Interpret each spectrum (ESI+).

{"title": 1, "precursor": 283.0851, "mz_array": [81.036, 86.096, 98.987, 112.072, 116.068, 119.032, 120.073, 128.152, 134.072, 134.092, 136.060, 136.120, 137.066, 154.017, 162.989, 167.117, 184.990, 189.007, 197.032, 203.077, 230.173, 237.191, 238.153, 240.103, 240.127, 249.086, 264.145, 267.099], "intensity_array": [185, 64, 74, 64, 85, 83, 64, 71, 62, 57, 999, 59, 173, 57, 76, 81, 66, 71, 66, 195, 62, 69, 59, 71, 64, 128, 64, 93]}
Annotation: Low-mass fragments fit 86.096 C5H12N+. Eluted at 1.4 min.

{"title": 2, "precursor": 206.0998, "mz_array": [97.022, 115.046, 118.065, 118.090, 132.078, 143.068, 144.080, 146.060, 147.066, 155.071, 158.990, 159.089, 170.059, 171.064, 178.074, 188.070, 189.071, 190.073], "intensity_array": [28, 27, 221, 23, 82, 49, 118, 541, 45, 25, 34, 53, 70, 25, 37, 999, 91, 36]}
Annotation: Low-mass fragments fit 144.080 C10H10N+, 118.065 C8H8N+. Eluted at 1.5 min.

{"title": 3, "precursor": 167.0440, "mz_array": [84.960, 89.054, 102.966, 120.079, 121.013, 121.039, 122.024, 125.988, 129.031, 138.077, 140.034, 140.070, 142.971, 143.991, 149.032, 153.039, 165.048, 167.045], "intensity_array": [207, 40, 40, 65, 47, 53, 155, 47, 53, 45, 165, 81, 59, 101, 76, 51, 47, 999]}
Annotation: Ion formula probably C7H7N2O3+. A better scan would help confirm this. Eluted at 1.1 min.

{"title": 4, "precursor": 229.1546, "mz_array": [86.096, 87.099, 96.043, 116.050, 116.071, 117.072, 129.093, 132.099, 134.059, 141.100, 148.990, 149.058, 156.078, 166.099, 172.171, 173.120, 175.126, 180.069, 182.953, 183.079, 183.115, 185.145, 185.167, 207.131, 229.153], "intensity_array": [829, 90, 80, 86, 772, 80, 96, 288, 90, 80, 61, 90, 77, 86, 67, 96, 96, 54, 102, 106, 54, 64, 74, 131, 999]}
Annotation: Ion C11H21N2O3+, likely [M+H]+ of C11H20N2O3; structure open. Likely class: Carboxylic acids and derivatives. Confidence 0.82. Eluted at 1.6 min.
Peaks:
229.153 = C11H21N2O3+ (precursor)
166.099 = C10H14O2+•
134.059 = C8H8NO+
116.071 = C5H10NO2+
86.096 = C5H12N+
Ranked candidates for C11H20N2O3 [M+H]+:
0.17 Leucylproline, CC(C)CC(N)C(=O)N1CCCC1C(=O)O
0.14 H-Ile-Pro-OH, CCC(C)C(N)C(=O)N1CCCC1C(=O)O
0.69 none of these

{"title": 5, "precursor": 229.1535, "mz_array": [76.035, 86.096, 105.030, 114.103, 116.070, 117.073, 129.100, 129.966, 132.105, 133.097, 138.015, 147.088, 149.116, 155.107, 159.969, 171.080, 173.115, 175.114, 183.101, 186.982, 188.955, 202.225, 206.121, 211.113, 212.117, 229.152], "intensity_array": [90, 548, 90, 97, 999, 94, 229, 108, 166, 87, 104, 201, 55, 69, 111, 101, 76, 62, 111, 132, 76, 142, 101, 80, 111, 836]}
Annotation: Ion C11H21N2O3+, likely [M+H]+ of C11H20N2O3; structure open. Likely class: Carboxylic acids and derivatives. Confidence 0.84. Eluted at 1.6 min.
Peaks:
229.152 = C11H21N2O3+ (precursor)
183.101 = C10H15O3+
155.107 = C9H15O2+
149.116 = C7H17O3+
133.097 = C5H13N2O2+
116.070 = C5H10NO2+
105.030 = C2H5N2O3+
86.096 = C5H12N+
Ranked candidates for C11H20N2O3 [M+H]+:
0.08 H-Ile-Pro-OH, CCC(C)C(N)C(=O)N1CCCC1C(=O)O
0.06 Leucylproline, CC(C)CC(N)C(=O)N1CCCC1C(=O)O
0.86 none of these

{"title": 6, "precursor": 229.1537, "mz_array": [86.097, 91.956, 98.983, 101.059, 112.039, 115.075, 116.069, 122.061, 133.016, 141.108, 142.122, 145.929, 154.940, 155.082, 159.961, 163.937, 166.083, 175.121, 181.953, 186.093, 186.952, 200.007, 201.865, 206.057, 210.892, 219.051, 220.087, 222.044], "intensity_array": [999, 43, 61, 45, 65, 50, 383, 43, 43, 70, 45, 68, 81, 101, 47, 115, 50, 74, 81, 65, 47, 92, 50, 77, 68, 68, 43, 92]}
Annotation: Low-mass fragments fit 112.039 C5H6NO2+, 86.097 C5H12N+. Possible markers: 86.097 (leucine or isoleucine immonium). Eluted at 1.5 min.

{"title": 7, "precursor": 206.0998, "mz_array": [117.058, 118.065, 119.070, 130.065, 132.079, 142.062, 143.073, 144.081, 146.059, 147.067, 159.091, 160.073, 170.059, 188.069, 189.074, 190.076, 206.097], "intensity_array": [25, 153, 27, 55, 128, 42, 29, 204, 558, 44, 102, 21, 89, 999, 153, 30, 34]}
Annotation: Low-mass fragments fit 144.081 C10H10N+, 130.065 C9H8N+, 118.065 C8H8N+. Eluted at 1.5 min.

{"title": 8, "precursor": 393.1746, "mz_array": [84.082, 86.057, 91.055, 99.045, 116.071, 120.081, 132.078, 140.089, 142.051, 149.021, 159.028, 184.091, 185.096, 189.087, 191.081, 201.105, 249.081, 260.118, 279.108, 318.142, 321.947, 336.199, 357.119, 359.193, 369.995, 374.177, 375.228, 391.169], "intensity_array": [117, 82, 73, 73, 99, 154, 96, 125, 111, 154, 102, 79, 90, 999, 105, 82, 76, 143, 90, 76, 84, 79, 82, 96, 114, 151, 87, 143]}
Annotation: Ion C18H25N4O6+, likely [M+H]+ of C18H24N4O6; structure open. A better scan would help confirm this. Confidence 0.83. Eluted at 1.1 min.
Peaks:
318.142 = C16H20N3O4+
279.108 = C12H15N4O4+
260.118 = C17H14N3+
249.081 = C7H13N4O6+
191.081 = C10H11N2O2+
189.087 = C7H13N2O4+
185.096 = C13H13O+
184.091 = C4H14N3O5+
159.028 = C6H7O5+
142.051 = C9H6N2+•
120.081 = C8H10N+
116.071 = C5H10NO2+
Ranked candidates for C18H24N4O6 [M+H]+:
0.14 NCC(=O)NC(Cc1ccccc1)C(=O)N1CC(O)CC1C(=O)NCC(=O)O (in silico)
0.86 none of these

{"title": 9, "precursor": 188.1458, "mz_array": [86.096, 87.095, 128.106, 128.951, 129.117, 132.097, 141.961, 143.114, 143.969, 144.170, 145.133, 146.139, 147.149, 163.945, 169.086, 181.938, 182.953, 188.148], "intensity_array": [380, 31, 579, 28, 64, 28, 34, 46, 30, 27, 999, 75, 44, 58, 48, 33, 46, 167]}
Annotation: Low-mass fragments fit 86.096 C5H12N+. Possible markers: 86.096 (leucine or isoleucine immonium). Eluted at 1.2 min.

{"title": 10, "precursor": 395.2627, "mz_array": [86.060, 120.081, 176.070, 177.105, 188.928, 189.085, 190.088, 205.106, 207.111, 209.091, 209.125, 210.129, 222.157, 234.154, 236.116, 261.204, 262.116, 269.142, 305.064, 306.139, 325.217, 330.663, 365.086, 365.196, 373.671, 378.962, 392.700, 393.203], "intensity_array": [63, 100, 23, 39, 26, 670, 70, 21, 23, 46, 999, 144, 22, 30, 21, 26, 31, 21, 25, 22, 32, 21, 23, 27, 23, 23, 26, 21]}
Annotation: Low-mass fragments fit 120.081 C8H10N+, 86.060 C4H8NO+. Eluted at 1.4 min.

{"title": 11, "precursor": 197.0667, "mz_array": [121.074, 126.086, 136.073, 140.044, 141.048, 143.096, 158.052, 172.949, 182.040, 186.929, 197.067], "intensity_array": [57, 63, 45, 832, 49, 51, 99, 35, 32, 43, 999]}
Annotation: The ion is C7H9N4O3+. A better scan would help confirm this. Eluted at 1.4 min.

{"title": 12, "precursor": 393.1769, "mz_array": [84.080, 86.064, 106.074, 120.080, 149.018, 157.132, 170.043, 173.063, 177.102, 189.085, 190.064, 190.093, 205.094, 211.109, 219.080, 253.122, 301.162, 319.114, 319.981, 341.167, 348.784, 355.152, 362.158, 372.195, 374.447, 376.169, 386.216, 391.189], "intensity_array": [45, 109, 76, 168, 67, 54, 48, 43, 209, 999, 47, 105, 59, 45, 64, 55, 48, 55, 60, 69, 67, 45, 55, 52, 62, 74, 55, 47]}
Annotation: Ion C18H25N4O6+, likely [M+H]+ of C18H24N4O6; structure open. Likely class: Carboxylic acids and derivatives. A better scan would help confirm this. Confidence 0.90. Eluted at 1.2 min.
Peaks:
219.080 = C16H11O+
211.109 = C10H15N2O3+
190.064 = C14H8N+
189.085 = C7H13N2O4+
177.102 = C10H13N2O+
157.132 = C8H17N2O+
120.080 = C8H10N+
84.080 = C5H10N+
Ranked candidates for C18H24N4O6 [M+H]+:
0.15 NC(Cc1ccccc1)C(=O)NCC(=O)N1CC(O)CC1C(=O)NCC(=O)O (in silico)
0.85 none of these

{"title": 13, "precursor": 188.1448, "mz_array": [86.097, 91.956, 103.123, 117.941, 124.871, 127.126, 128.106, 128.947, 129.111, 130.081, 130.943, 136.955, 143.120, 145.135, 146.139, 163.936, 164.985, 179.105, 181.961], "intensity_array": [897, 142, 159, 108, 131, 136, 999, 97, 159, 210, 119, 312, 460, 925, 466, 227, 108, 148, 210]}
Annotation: Not annotated. Eluted at 1.2 min.

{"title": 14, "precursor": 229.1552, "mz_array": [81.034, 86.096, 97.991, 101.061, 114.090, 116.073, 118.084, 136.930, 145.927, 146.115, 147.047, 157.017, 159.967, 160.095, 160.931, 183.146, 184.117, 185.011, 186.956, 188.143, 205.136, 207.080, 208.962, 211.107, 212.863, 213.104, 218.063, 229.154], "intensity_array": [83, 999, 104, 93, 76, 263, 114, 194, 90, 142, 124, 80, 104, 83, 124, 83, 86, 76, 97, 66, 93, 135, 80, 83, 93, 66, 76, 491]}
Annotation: The ion is C11H21N2O3+. A better scan would help confirm this. Eluted at 1.5 min.

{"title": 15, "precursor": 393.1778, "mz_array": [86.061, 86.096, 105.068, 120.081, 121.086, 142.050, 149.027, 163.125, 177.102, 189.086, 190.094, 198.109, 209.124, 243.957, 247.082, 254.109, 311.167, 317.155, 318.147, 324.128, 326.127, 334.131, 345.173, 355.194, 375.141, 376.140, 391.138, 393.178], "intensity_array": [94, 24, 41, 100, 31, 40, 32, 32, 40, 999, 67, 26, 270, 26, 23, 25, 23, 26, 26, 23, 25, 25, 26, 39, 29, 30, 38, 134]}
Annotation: Ion C18H25N4O6+, likely [M+H]+ of C18H24N4O6; structure open. Likely class: Carboxylic acids and derivatives. A better scan would help confirm this. Confidence 0.92. Eluted at 1.2 min.
Peaks:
393.178 = C18H25N4O6+ (precursor)
209.124 = C6H17N4O4+
189.086 = C7H13N2O4+
177.102 = C10H13N2O+
120.081 = C8H10N+
Ranked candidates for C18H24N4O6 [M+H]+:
0.15 NCC(=O)NC(Cc1ccccc1)C(=O)N1CC(O)CC1C(=O)NCC(=O)O (in silico)
0.85 none of these

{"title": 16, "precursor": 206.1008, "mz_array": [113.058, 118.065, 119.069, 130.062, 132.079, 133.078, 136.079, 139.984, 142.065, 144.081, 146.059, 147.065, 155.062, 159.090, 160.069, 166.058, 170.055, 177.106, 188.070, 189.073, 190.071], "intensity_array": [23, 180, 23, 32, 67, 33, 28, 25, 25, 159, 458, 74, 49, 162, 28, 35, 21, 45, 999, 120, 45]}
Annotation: Low-mass fragments fit 144.081 C10H10N+, 118.065 C8H8N+. Eluted at 1.4 min.

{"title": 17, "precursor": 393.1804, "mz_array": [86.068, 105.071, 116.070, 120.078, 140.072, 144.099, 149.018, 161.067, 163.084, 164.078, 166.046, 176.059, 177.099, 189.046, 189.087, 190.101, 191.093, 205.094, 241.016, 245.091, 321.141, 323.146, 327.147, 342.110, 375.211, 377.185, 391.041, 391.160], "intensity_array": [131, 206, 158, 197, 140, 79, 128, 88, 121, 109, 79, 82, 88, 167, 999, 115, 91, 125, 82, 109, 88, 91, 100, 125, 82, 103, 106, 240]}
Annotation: Neutral losses: C8H13NO5 to 190.101. Low-mass fragments fit 116.070 C5H10NO2+. Eluted at 1.1 min.

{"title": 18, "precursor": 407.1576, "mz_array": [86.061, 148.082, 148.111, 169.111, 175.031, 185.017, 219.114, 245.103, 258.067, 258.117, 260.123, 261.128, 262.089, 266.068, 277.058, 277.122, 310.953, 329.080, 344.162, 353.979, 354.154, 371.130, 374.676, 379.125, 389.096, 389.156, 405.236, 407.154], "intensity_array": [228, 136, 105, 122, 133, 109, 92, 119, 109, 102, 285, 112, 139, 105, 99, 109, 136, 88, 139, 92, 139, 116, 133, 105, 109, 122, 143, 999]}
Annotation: Neutral losses: C2H4 to 379.125, C6H10O5 to 245.103. Low-mass fragments fit 86.061 C4H8NO+. Eluted at 1.3 min.

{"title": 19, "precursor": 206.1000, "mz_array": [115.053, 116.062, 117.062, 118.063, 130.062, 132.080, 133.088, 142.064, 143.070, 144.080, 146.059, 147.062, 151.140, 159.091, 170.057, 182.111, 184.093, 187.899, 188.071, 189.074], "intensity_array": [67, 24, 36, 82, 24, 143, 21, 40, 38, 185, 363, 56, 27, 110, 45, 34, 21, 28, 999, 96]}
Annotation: Low-mass fragments fit 144.080 C10H10N+, 132.080 C9H10N+. Eluted at 1.5 min.

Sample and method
Organism: Homo sapiens
Acquired on: maXis impact HD
This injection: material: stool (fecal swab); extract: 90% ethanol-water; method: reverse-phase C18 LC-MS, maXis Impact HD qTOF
Project: American Gut Phase 1 - Metabolomics
